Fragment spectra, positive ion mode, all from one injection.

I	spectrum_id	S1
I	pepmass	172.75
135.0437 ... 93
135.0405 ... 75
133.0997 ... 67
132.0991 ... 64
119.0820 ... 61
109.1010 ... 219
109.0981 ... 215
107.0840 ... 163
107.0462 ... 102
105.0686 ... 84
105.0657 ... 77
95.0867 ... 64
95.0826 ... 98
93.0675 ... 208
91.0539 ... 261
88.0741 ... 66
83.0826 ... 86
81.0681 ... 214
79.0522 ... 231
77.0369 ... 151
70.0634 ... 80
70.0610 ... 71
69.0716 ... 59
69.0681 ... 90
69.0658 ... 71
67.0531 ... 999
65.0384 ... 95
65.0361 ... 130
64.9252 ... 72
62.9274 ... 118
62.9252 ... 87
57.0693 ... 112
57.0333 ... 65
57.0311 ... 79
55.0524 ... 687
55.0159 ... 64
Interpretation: No confident formula. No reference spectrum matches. Elutes at 1199 s.

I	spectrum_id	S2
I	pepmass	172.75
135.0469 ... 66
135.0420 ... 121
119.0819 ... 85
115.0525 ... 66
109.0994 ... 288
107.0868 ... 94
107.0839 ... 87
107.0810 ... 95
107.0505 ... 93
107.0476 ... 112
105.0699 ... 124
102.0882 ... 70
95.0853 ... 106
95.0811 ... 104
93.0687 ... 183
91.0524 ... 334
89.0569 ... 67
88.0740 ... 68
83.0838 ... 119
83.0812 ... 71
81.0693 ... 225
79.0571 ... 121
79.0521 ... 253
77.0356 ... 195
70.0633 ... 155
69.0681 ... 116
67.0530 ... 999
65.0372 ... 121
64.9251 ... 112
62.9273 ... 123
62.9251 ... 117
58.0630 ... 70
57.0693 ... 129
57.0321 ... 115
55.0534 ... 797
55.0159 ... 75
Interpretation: No confident formula. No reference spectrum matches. Elutes at 1201 s.

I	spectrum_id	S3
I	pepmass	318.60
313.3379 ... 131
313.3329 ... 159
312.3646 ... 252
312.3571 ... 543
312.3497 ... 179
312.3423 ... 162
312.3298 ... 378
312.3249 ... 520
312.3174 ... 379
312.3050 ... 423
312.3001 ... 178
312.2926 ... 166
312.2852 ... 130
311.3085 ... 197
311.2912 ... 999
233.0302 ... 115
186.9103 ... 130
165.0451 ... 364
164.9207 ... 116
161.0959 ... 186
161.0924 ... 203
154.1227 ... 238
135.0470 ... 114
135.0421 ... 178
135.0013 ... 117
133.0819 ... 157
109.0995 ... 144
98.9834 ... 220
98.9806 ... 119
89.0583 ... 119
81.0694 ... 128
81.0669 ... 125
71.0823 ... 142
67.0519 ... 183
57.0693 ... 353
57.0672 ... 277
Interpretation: No confident formula. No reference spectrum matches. Elutes at 1201 s.

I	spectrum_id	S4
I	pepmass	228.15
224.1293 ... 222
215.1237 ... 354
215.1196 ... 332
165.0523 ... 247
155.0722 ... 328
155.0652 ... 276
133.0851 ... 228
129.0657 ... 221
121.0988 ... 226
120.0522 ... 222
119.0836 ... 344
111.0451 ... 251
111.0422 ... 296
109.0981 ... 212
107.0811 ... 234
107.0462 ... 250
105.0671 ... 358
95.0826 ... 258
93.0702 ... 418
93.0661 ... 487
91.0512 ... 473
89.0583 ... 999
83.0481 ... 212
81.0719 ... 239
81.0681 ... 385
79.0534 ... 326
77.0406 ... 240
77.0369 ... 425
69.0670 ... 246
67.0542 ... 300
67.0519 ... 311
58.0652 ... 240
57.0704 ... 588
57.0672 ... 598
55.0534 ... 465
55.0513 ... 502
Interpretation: Small ions: 93.0702 C7H9+, 67.0542 C5H7+, 58.0652 C3H8N+, 57.0704 C4H9+. No confident formula. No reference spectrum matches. Elutes at 1199 s.

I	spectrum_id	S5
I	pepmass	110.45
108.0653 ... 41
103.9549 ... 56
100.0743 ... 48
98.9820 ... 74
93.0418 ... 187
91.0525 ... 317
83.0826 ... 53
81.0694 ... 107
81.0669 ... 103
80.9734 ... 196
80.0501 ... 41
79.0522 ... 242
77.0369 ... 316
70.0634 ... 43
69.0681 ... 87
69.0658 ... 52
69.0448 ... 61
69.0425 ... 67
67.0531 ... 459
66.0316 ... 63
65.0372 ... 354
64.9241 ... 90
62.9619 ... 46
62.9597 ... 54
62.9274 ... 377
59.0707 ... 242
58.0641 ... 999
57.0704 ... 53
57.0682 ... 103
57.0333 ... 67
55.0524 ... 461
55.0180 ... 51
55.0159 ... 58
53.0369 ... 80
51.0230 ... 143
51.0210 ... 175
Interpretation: No confident formula. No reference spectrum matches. Elutes at 1201 s.

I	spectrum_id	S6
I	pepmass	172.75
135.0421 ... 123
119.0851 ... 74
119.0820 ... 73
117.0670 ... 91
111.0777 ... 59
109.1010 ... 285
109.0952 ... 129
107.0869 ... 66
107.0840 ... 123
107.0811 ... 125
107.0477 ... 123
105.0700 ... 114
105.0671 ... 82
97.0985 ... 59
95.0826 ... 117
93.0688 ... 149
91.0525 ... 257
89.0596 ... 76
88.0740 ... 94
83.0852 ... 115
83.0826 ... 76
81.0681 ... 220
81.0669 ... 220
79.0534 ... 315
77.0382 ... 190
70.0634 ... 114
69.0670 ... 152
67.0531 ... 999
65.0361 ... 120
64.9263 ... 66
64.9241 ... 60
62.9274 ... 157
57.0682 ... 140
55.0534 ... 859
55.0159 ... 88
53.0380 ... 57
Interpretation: No confident formula. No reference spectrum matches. Elutes at 1201 s.

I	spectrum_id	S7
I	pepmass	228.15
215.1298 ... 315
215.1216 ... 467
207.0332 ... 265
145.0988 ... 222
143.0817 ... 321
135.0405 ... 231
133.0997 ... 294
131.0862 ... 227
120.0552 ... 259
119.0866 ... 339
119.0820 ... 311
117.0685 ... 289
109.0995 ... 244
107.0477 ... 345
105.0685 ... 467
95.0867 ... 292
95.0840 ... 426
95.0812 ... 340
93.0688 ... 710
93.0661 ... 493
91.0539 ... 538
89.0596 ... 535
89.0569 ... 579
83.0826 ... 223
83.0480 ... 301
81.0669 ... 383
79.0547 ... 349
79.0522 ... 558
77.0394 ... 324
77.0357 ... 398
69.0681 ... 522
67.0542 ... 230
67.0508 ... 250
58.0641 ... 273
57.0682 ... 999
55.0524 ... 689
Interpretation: Small ions: 91.0539 C7H7+, 79.0547 C6H7+, 67.0542 C5H7+. No confident formula. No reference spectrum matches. Elutes at 1200 s.

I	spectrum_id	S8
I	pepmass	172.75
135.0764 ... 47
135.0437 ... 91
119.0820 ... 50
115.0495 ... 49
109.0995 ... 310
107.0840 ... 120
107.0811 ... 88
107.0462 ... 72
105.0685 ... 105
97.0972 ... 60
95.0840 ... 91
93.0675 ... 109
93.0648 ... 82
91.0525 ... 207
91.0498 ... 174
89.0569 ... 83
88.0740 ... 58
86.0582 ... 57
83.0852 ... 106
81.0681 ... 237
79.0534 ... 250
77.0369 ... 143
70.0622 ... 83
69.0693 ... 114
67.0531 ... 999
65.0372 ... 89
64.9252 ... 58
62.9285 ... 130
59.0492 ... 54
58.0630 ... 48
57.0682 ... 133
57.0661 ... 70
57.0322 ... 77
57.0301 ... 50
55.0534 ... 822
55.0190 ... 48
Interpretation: No confident formula. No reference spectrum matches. Elutes at 1200 s.

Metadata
Study organism: Water
Method: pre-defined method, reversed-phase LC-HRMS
Material: river water passive sampler extract
